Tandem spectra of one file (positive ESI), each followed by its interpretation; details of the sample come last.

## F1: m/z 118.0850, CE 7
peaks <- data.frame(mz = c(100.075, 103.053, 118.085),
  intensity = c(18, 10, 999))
The ion is C5H12NO2+. This scan alone may not settle the call. Retention time: 18.6 min.
Peak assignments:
- m/z 100.075 C5H10NO+ loss of H2O
- m/z 118.085 C5H12NO2+ (precursor)

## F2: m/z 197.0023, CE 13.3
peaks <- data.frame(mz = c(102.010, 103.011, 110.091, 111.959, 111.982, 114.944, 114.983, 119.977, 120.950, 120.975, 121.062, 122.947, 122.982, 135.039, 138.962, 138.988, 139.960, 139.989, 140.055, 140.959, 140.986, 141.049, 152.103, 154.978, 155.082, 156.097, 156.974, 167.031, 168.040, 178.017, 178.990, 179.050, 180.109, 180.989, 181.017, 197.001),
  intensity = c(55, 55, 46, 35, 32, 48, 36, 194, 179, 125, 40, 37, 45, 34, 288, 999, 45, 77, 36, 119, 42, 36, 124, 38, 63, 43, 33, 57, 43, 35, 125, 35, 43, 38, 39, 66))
Likely inorganic or metal-containing ion. This scan alone may not settle the call. Retention time: 17.4 min.

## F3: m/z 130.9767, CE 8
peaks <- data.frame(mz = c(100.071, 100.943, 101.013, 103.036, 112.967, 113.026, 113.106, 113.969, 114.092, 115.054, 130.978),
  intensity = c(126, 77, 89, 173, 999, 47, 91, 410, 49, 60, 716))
Likely inorganic or metal-containing ion. This scan alone may not settle the call. The spectrum may be mixed. Retention time: 17.8 min.

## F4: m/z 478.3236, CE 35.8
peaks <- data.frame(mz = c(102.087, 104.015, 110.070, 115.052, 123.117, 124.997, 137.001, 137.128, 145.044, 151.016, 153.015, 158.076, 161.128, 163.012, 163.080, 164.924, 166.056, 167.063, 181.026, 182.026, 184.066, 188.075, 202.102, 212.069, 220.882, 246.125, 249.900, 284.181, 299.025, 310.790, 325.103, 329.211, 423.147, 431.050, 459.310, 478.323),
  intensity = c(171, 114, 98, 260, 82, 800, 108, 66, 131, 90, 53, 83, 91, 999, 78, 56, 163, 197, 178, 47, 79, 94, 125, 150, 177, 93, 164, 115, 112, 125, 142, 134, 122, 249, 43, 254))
Ion formula probably C24H49NO6P+. Another ion of the same compound would help confirm this. Much of the strong signal is not assigned to this ion. Retention time: 17.0 min.

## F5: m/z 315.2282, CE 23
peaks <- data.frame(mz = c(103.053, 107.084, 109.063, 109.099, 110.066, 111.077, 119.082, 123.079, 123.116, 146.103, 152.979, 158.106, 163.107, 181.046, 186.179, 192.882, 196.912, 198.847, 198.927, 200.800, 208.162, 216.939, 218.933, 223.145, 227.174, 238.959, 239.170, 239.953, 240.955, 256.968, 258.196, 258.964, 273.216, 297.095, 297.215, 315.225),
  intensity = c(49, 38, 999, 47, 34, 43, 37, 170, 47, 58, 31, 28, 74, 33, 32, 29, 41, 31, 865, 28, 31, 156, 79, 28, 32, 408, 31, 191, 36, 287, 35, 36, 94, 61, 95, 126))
Likely progesterone, CC(=O)C1CCC2C3CCC4=CC(=O)CCC4(C)C3CCC12C (C21H30O2, [M+H]+). Much of the strong signal is not assigned to this ion. Retention time: 18.2 min.

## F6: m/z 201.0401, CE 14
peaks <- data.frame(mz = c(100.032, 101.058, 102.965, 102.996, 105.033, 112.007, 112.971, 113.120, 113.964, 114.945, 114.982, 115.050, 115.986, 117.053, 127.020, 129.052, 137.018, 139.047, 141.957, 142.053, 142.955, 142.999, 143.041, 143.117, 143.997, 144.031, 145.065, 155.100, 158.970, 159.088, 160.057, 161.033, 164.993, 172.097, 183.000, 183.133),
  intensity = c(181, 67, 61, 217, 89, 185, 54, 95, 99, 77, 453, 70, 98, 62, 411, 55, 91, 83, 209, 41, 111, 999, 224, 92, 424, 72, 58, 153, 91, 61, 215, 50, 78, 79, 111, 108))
Unassigned. Retention time: 18.6 min.

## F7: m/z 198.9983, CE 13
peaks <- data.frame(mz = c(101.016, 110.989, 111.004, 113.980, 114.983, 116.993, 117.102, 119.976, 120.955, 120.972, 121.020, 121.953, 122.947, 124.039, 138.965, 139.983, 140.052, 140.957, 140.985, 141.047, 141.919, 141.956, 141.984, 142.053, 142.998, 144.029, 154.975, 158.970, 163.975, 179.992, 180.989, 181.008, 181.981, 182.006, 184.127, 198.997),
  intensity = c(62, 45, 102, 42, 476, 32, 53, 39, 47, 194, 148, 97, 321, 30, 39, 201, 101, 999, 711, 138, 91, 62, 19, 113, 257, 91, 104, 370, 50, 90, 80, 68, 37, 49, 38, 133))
Likely inorganic or metal-containing ion. This scan alone may not settle the call. Retention time: 17.5 min.

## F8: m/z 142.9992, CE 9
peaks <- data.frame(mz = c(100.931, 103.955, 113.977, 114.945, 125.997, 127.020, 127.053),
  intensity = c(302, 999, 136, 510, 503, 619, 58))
Likely inorganic or metal-containing ion. This scan alone may not settle the call. Retention time: 18.3 min.

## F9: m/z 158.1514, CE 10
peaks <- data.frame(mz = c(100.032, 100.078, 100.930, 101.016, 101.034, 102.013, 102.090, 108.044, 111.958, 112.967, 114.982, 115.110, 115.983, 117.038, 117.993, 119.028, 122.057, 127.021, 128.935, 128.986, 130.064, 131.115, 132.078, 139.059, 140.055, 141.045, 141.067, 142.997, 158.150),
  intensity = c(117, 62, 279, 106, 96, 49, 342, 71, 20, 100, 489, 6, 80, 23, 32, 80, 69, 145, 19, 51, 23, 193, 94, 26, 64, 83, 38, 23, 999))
Losses from the precursor: C4H8 to 102.090. Retention time: 17.2 min.

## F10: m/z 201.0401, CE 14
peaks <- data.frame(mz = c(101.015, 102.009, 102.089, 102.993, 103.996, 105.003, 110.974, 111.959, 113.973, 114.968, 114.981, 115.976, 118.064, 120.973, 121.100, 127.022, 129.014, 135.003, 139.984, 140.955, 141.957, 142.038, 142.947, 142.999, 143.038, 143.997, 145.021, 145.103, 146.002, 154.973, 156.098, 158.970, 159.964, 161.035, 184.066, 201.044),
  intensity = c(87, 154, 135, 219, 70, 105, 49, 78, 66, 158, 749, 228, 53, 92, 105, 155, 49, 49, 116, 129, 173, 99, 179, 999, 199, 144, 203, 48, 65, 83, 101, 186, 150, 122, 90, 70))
Small ions: 118.064 C8H8N+. Ranked ion formulas (unconfirmed): C8H10ClN2O2+ (score 0.14, explains 48%). Retention time: 17.5 min.

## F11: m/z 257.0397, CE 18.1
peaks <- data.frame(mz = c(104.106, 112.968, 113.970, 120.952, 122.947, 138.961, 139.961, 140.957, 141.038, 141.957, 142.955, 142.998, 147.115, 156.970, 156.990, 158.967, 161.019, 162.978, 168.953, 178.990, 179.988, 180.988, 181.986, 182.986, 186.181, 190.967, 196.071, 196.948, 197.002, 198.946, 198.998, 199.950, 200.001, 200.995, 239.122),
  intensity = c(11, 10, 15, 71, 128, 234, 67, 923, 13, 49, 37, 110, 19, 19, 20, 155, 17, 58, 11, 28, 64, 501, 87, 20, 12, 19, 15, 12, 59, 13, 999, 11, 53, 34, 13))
Ranked ion formulas (unconfirmed): C7H14O8P+ (score 0.45, explains 55%); C10H13N2O2S2+ (score 0.41, explains 58%). Retention time: 17.4 min.

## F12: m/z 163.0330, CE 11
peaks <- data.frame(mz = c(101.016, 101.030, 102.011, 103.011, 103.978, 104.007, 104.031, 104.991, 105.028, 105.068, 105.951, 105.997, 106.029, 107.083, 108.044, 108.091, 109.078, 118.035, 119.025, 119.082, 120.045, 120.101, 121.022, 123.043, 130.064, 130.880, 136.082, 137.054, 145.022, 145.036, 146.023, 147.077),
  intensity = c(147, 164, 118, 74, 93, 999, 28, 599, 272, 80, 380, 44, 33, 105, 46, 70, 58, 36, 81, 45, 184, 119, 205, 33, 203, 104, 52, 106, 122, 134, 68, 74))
Losses from the precursor: H2O to 145.022, C2H2O to 121.022. Retention time: 17.6 min.

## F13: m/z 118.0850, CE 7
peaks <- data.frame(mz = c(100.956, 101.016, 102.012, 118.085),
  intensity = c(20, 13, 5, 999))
Ion formula probably C5H12NO2+. Retention time: 17.3 min.

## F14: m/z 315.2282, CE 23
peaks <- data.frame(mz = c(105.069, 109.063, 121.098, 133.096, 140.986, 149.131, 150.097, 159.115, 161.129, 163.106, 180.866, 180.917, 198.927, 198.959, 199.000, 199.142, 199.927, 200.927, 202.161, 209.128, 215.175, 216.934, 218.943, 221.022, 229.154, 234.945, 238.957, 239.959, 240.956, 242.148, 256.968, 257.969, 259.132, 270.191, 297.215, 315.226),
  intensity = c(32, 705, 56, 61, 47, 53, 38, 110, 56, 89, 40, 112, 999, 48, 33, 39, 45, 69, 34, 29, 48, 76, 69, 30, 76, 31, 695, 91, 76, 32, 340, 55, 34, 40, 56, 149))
Ion formula probably C21H31O2+. The call may need more than this one scan. Much of the strong signal is not assigned to this ion. Retention time: 17.7 min.

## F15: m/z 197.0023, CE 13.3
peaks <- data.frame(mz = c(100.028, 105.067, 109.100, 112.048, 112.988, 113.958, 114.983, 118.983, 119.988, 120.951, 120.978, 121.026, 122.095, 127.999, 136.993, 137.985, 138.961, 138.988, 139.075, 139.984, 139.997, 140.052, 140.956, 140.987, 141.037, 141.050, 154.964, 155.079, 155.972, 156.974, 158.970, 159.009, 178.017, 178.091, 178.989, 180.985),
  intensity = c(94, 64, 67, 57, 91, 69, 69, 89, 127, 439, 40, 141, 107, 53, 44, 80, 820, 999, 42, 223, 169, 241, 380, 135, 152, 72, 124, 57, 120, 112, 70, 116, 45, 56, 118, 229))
No confident match or formula. Retention time: 18.2 min.

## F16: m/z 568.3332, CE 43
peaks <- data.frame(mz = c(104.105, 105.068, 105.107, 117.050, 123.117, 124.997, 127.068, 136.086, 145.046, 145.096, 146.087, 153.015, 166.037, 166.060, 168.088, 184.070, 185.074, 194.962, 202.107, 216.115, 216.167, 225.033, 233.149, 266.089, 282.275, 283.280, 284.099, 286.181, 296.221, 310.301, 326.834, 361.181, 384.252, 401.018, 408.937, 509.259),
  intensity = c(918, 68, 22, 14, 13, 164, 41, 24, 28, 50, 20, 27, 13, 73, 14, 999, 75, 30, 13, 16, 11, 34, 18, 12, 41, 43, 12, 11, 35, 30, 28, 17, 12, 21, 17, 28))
The ion is C28H52NNaO7P+. Another ion of the same compound would help confirm this. Retention time: 16.9 min.

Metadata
Sample origin: Homo sapiens
Instrument: Agilent 6550 QTOF
Method: RPLC positive mode
Material: follicular fluid
This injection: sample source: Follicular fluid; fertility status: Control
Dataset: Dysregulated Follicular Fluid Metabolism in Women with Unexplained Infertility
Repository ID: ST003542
